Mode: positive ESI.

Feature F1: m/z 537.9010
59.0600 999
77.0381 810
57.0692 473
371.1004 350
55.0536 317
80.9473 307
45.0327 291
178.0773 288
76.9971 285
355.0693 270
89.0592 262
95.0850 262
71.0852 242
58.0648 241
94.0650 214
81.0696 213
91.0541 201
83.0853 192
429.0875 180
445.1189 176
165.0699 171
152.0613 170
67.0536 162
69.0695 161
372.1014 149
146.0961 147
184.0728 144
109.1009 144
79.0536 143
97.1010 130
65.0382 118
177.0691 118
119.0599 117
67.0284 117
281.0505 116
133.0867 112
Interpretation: Low-mass fragments fit 146.0961 C10H12N+, 109.1009 C8H13+, 97.1010 C7H13+, 94.0650 C6H8N+, 91.0541 C7H7+, 83.0853 C6H11+, 81.0696 C6H9+, 71.0852 C5H11+, 69.0695 C5H9+, 65.0382 C5H5+, 59.0600 C2H7N2+, 58.0648 C3H8N+. Often a marker: 91.0541 (benzyl or tropylium); isomers are possible. RT = 1192 s

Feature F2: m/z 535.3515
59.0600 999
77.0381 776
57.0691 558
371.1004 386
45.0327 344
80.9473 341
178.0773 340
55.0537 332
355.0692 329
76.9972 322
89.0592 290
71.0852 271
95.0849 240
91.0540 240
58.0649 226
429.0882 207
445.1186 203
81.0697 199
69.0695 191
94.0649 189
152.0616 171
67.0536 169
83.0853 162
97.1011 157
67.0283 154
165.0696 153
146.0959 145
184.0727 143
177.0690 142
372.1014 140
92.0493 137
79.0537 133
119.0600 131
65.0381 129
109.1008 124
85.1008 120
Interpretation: Low-mass fragments fit 119.0600 C7H7N2+, 97.1011 C7H13+, 94.0649 C6H8N+, 92.0493 C6H6N+, 91.0540 C7H7+, 85.1008 C6H13+, 83.0853 C6H11+, 81.0697 C6H9+, 71.0852 C5H11+, 69.0695 C5H9+, 59.0600 C2H7N2+, 58.0649 C3H8N+. Often a marker: 91.0540 (benzyl or tropylium); isomers are possible. RT = 1193 s

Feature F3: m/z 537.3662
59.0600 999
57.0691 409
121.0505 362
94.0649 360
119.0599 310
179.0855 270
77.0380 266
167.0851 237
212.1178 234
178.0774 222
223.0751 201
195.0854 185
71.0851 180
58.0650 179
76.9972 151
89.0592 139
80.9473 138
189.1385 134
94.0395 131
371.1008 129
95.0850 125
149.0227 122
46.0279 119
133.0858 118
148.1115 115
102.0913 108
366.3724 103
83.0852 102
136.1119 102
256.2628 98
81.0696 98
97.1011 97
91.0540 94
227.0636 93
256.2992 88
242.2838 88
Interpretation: Low-mass fragments fit 136.1119 C9H14N+, 133.0858 C6H13O3+, 102.0913 C5H12NO+, 97.1011 C7H13+, 94.0649 C6H8N+, 91.0540 C7H7+, 83.0852 C6H11+, 81.0696 C6H9+, 71.0851 C5H11+, 59.0600 C2H7N2+, 58.0650 C3H8N+. RT = 1194 s

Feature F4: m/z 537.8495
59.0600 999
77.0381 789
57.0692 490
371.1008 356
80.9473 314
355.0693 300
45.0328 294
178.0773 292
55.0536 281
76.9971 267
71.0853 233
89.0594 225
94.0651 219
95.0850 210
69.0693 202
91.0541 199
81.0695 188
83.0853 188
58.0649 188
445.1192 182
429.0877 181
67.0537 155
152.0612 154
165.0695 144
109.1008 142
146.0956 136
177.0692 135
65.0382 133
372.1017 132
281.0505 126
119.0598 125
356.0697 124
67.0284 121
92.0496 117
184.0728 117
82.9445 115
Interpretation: Low-mass fragments fit 109.1008 C8H13+, 94.0651 C6H8N+, 92.0496 C6H6N+, 91.0541 C7H7+, 89.0594 C4H9O2+, 83.0853 C6H11+, 71.0853 C5H11+, 65.0382 C5H5+, 59.0600 C2H7N2+, 58.0649 C3H8N+. Often a marker: 91.0541 (benzyl or tropylium), 89.0594 (polyethylene glycol unit); isomers are possible. RT = 1194 s

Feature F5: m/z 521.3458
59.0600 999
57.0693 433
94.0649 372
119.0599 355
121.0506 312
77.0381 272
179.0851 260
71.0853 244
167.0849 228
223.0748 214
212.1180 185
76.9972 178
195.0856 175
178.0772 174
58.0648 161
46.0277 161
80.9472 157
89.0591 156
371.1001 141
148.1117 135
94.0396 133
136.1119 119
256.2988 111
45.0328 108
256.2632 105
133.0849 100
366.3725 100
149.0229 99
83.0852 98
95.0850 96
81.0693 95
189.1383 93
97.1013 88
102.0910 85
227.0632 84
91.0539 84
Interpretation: Low-mass fragments fit 136.1119 C9H14N+, 102.0910 C5H12NO+, 97.1013 C7H13+, 94.0649 C6H8N+, 94.0396 C4H4N3+, 91.0539 C7H7+, 83.0852 C6H11+, 71.0853 C5H11+, 59.0600 C2H7N2+, 58.0648 C3H8N+. RT = 1194 s

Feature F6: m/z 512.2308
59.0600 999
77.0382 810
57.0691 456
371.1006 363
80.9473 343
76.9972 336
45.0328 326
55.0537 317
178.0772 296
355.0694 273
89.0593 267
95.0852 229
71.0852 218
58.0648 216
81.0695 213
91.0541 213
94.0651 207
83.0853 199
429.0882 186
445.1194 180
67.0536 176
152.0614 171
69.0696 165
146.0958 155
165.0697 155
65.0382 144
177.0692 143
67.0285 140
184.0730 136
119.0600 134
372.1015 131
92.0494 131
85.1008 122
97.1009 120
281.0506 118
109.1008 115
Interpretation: Low-mass fragments fit 109.1008 C8H13+, 97.1009 C7H13+, 95.0852 C7H11+, 94.0651 C6H8N+, 92.0494 C6H6N+, 91.0541 C7H7+, 85.1008 C6H13+, 83.0853 C6H11+, 77.0382 C6H5+, 71.0852 C5H11+, 69.0696 C5H9+, 65.0382 C5H5+, 59.0600 C2H7N2+, 58.0648 C3H8N+. Often a marker: 91.0541 (benzyl or tropylium); isomers are possible. RT = 1195 s

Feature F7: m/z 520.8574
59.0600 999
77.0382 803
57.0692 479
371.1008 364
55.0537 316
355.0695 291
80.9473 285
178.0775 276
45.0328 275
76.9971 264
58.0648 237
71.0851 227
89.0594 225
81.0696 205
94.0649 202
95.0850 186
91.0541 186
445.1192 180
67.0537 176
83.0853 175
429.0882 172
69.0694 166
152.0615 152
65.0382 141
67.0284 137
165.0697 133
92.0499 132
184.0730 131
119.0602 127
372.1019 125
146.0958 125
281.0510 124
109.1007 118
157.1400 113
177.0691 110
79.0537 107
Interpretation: Low-mass fragments fit 119.0602 C7H7N2+, 94.0649 C6H8N+, 92.0499 C6H6N+, 91.0541 C7H7+, 89.0594 C4H9O2+, 83.0853 C6H11+, 81.0696 C6H9+, 77.0382 C6H5+, 65.0382 C5H5+, 59.0600 C2H7N2+, 58.0648 C3H8N+. Often a marker: 91.0541 (benzyl or tropylium), 89.0594 (polyethylene glycol unit); isomers are possible. RT = 1195 s

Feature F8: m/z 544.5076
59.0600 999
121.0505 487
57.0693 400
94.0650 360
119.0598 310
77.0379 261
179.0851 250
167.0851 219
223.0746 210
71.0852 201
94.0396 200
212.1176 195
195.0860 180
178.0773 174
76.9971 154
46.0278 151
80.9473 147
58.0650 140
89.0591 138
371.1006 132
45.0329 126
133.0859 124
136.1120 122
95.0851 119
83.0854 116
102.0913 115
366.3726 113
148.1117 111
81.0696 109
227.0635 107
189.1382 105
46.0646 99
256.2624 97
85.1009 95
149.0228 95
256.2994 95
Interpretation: Low-mass fragments fit 136.1120 C9H14N+, 133.0859 C6H13O3+, 102.0913 C5H12NO+, 94.0650 C6H8N+, 94.0396 C4H4N3+, 85.1009 C6H13+, 83.0854 C6H11+, 81.0696 C6H9+, 71.0852 C5H11+, 59.0600 C2H7N2+, 58.0650 C3H8N+. RT = 1196 s

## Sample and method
Source given for the study: Water
This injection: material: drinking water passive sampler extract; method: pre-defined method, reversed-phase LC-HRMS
Tags: Network
MassIVE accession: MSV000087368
